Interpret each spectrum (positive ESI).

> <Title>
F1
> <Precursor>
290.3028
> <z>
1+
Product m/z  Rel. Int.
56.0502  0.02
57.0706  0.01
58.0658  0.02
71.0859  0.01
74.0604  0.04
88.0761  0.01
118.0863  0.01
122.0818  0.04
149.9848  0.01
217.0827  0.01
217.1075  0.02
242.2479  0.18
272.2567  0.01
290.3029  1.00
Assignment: Small ions: 88.0761 C4H10NO+, 74.0604 C3H8NO+, 58.0658 C3H8N+, 57.0706 C4H9+, 56.0502 C3H6N+. It comes off at 357 s.

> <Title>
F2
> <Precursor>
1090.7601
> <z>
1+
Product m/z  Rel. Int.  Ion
86.0971  0.27  C5H12N+
100.1125  0.58  C6H14N+
114.0916  0.50  C6H12NO+
128.1071  0.28  C7H14NO+
142.0862  0.88  C7H12NO2+
156.1018  0.53  C8H14NO2+
157.0972  0.12  C7H13N2O2+
171.1492  0.26  C9H19N2O+
199.1441  0.73  C10H19N2O2+
210.1490  0.25  C12H20NO2+
214.8549  0.28
224.1642  1.00  C11H20N4O+•
228.1348  0.20  C10H18N3O3+
269.1874  0.12  C14H25N2O3+
270.1818  0.27  C13H24N3O3+
298.2125  0.45
323.2329  0.32
341.2188  0.28
355.2341  0.22
397.2802  0.30
425.3128  0.56
468.3175  0.17
524.3812  0.16
567.3839  0.24
581.4026  0.17
637.4659  0.12
694.4904  0.26
1090.7578  0.16  C55H100N11O11+ precursor
Assignment: C55H100N11O11+; most likely C55H99N11O11 as [M+H]+. No structure assigned. Confidence 0.78. It comes off at 358 s.
Chance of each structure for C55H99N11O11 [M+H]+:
- CCC1NC(=O)CN(C)C(=O)C(C(C)C)N(C)C(=O)C(CC(C)C)N(C)C(=O)C(CC(C)C)N(C)C(=O)C(C)NC(=O)C(C)NC(=O)C(CC(C)C)N(C)C(=O)C(C(C)C)NC(=O)C(CC(C)C)N(C)C(=O)CN(C)C1=O (17%)
- not listed (83%)

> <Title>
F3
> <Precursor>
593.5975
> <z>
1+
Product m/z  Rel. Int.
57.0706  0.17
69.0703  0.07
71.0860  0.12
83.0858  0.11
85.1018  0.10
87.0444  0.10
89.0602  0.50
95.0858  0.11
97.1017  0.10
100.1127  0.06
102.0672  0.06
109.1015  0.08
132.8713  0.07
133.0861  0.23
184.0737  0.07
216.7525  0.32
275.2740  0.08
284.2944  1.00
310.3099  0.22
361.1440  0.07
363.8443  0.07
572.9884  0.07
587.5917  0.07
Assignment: Ion formula probably C38H77N2O2+. It comes off at 358 s.

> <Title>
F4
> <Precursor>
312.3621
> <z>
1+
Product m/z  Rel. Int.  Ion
57.0706  0.03  C4H9+
71.0861  0.02  C5H11+
83.0857  0.01  C6H11+
85.1014  0.01  C6H13+
256.2631  0.01
277.2789  0.01
312.3622  1.00  C21H46N+ precursor
Assignment: Ion formula probably C21H46N+. Confidence 0.73. It comes off at 360 s.

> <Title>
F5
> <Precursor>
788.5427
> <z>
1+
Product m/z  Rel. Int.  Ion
59.0499  0.02
60.9769  0.02
60.9802  0.03
71.0860  0.04
85.1016  0.02
86.0968  0.06  C5H12N+
87.0444  0.03
89.0600  0.11
125.0001  0.03
133.0860  0.04
184.0732  1.00  C5H15NO4P+
211.0925  0.02
320.2549  0.07
508.3595  0.08
509.3633  0.10  C26H54O7P+
601.4973  0.04
Assignment: Likely the lipid PS 36:2 (C42H78NO10P, [M+H]+). Confidence 0.81. It comes off at 360 s.

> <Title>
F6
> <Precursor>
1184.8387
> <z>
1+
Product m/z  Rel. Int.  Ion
86.0967  0.19  C5H12N+
89.0603  0.29
100.1123  0.81  C6H14N+
114.0917  0.22  C6H12NO+
128.1071  0.32  C7H14NO+
133.0863  0.22
138.1276  0.19  C9H16N+
142.0863  0.62  C7H12NO2+
156.1022  0.70  C8H14NO2+
171.1492  0.45  C9H19N2O+
194.1178  0.32  C11H16NO2+
199.1443  1.00  C10H19N2O2+
210.1495  0.43  C12H20NO2+
216.0874  0.67  C9H14NO5+
223.1803  0.53  C11H21N5+•
224.1640  0.98  C11H20N4O+•
251.1752  0.57  C12H21N5O+•
270.1821  0.24  C13H24N3O3+
298.2124  0.69  C13H26N6O2+•
322.2123  0.73  C15H26N6O2+•
323.2316  0.54  C14H27N8O+
397.2819  0.36
425.3138  1.00
449.3122  0.33
524.3818  0.17
548.3806  0.27
675.4802  0.52
1184.8348  0.31  C62H110N11O11+ precursor
Assignment: [M+H]+ of C62H109N11O11; a weak lead is CC=CCC(C)C=C1C(=O)NC(CC)C(=O)N(C)CC(=O)N(C)C(CC(C)C)C(=O)NC(C(C)C)C(=O)N(C)C(CC(C)C)C(=O)NC(C)C(=O)NC(C)C(=O)N(C)C(CC(C)C)C(=O)N(C)C(CC(C)C)C(=O)N(C)C(C(C)C)C(=O)N1C or something close to it. Confidence 0.52. It comes off at 361 s.
Chance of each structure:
- CC=CCC(C)C=C1C(=O)NC(CC)C(=O)N(C)CC(=O)N(C)C(CC(C)C)C(=O)NC(C(C)C)C(=O)N(C)C(CC(C)C)C(=O)NC(C)C(=O)NC(C)C(=O)N(C)C(CC(C)C)C(=O)N(C)C(CC(C)C)C(=O)N(C)C(C(C)C)C(=O)N1C as [M+H]+ (21%)
- CC=CCC(C)C1CC(C)C2C(=O)N(C)C1C(=O)NC(CC)C(=O)N(C)CC(=O)N(C)C(CC(C)C)C(=O)NC(C(C)C)C(=O)N(C)C(CC(C)C)C(=O)NC(C)C(=O)NC(C)C(=O)N(C)C(CC(C)C)C(=O)N(C)C(CC(C)C)C(=O)N2C as [M+H]+ (5%)
- Isocyclosporin A, CC=CCC(C)C1OC(=O)C(C(C)C)N(C)C(=O)C(CC(C)C)N(C)C(=O)C(CC(C)C)N(C)C(=O)C(C)NC(=O)C(C)NC(=O)C(CC(C)C)N(C)C(=O)C(C(C)C)NC(=O)C(CC(C)C)N(C)C(=O)CN(C)C(=O)C(CC)NC(=O)C1NC as [M+H-H2O]+ (3%)
- not listed (71%)

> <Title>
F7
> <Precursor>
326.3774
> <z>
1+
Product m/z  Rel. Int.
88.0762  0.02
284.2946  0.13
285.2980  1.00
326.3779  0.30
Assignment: Ion formula probably C22H48N+. Some main peaks are unassigned, so the spectrum may be mixed. It comes off at 361 s.

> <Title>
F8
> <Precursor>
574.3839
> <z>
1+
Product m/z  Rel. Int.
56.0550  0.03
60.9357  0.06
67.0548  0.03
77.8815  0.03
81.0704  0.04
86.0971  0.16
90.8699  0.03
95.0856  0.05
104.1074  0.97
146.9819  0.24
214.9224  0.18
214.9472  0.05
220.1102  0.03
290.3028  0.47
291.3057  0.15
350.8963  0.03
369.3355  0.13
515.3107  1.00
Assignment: Ion formula probably C28H58NNaO7P+. It comes off at 363 s.

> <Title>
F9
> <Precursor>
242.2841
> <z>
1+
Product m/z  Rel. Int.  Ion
142.1590  0.03  C9H20N+
184.2060  0.01  C12H26N+ (C4H10 lost)
186.2216  0.02  C12H28N+ (C4H8 lost)
242.2841  1.00  C16H36N+ precursor
Assignment: [M]+ of C16H36N; probably Tetrabutylammonium, CCCC[N+](CCCC)(CCCC)CCCC or a near isomer. Class: Organonitrogen compounds. Confidence 0.88. It comes off at 364 s.
Chance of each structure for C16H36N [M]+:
- Tetrabutylammonium, CCCC[N+](CCCC)(CCCC)CCCC (48%)
- not listed (52%)

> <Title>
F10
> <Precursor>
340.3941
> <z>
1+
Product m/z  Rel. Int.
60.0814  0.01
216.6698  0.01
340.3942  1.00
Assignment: Ion formula probably C23H50N+. This scan alone may not settle the call. It comes off at 368 s.

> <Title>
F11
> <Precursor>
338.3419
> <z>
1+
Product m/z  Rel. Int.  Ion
55.0549  0.04  C4H7+
57.0706  0.22  C4H9+
69.0705  0.10  C5H9+
71.0861  0.09  C5H11+
74.0970  0.24  C4H12N+
81.0705  0.07  C6H9+
83.0862  0.13  C6H11+
85.1018  0.06  C6H13+
95.0862  0.07  C7H11+
97.1017  0.14  C7H13+
100.0759  0.04  C5H10NO+
109.1016  0.08  C8H13+
111.0806  0.03  C7H11O+
111.1170  0.07  C8H15+
114.0916  0.05  C6H12NO+
121.1014  0.04  C9H13+
123.1169  0.03  C9H15+
128.1071  0.05  C7H14NO+
135.1169  0.06  C10H15+
142.1230  0.03  C8H16NO+
149.1323  0.05  C11H17+
156.1387  0.03  C9H18NO+
163.1483  0.04  C12H19+
170.1541  0.05  C10H20NO+
256.2622  0.03
303.3045  0.09
321.3172  0.08  C22H41O+ (NH3 lost)
338.3418  1.00  C22H44NO+ precursor
Assignment: C22H44NO+; most likely C22H43NO as [M+H]+. No structure assigned. Confidence 0.80. It comes off at 368 s.

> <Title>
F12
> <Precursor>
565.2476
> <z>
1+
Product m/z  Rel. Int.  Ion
57.0706  0.27  C4H9+
62.0798  0.02
89.0603  0.04
106.9821  0.02
122.0387  0.03
133.0854  0.03
143.0860  0.03
159.0804  0.06  C11H11O+
175.0151  0.03
211.0506  0.03
215.1437  0.13  C15H19O+
215.7548  0.13
223.0517  1.00  C11H12O3P+
241.0620  0.16
243.1724  0.02
267.1144  0.04
271.2044  0.13
279.1147  0.42  C15H20O3P+
297.1251  0.10  C15H22O4P+
321.0277  0.05
335.1751  0.04
377.0900  0.05
397.0603  0.15  C17H19O7P2+
453.1222  0.58
509.1850  0.97
565.2497  0.09  C29H43O7P2+ precursor
Assignment: Ion formula probably C29H43O7P2+. Confidence 0.58. It comes off at 369 s.

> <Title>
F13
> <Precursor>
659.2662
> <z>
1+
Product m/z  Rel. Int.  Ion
57.0706  0.19  C4H9+
58.9519  0.08
60.9809  0.17
60.9840  0.12
71.0861  0.18  C5H11+
76.0649  0.08
85.1015  0.19  C6H13+
87.0444  0.13  C4H7O2+
89.0601  1.00
90.9269  0.08
105.0187  0.08  C3H5O4+
133.0860  0.51
142.9662  0.09
177.1125  0.16
221.1376  0.08
234.7968  0.09
298.1150  0.10
302.2038  0.18  C23H26+•
305.1092  0.10
349.4209  0.10
614.5518  0.09
659.2679  0.45  C33H50KO7P2+ precursor
Assignment: C33H50KO7P2+; most likely C33H50O7P2 as [M+K]+. No structure assigned. Class: Benzene and substituted derivatives. This ion alone may not settle the call. Confidence 0.89. It comes off at 371 s.

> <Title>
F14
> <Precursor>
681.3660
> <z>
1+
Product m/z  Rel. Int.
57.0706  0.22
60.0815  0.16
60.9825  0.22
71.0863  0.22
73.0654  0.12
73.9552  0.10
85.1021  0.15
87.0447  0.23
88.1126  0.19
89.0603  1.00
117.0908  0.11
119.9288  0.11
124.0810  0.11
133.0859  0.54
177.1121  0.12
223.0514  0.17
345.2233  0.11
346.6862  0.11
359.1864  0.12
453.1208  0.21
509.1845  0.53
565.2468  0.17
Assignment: Small ions: 89.0603 C4H9O2+, 88.1126 C5H14N+, 87.0447 C4H7O2+, 85.1021 C6H13+, 73.0654 C4H9O+, 71.0863 C5H11+, 60.0815 C3H10N+, 57.0706 C4H9+. Commonly read as 89.0603 (polyethylene glycol unit), though other structures fit. It comes off at 371 s.

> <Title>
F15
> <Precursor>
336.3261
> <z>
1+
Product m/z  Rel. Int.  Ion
69.0706  0.02  C5H9+
72.0813  0.15  C4H10N+
81.0701  0.02  C6H9+
83.0860  0.02  C6H11+
95.0856  0.02  C7H11+
97.1011  0.02  C7H13+
98.0604  0.10  C5H8NO+
109.1013  0.01  C8H13+
111.1176  0.01  C8H15+
115.1209  0.01
123.1160  0.01
135.1168  0.01  C10H15+
140.1070  0.02  C8H14NO+
147.1168  0.01  C11H15+
154.1228  0.02  C9H16NO+
168.1383  0.02  C10H18NO+
247.1401  0.01
319.3002  0.03  C22H39O+ (NH3 lost)
336.3261  1.00  C22H42NO+ precursor
Assignment: Ion formula probably C22H42NO+. This spectrum alone may not be enough to confirm it. Confidence 0.84. It comes off at 378 s.

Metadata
Sample origin: Mus musculus
MS platform: Thermo Q Exactive HF-X Orbitrap
Preparation in this study: Flash-frozen liver crushed, extracted with water/methanol/MTBE with EquiSplash internal standard, reconstituted in IPA; RP C18 BEH LC, positive/negative switching, top 5 DDA on Q Exactive.
Study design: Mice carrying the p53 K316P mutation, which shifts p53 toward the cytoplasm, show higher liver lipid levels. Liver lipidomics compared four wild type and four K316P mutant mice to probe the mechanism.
Genotype: wild type
Method: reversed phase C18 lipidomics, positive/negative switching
Strain: C57BL/6J
Extract: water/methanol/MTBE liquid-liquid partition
Material: liver
Data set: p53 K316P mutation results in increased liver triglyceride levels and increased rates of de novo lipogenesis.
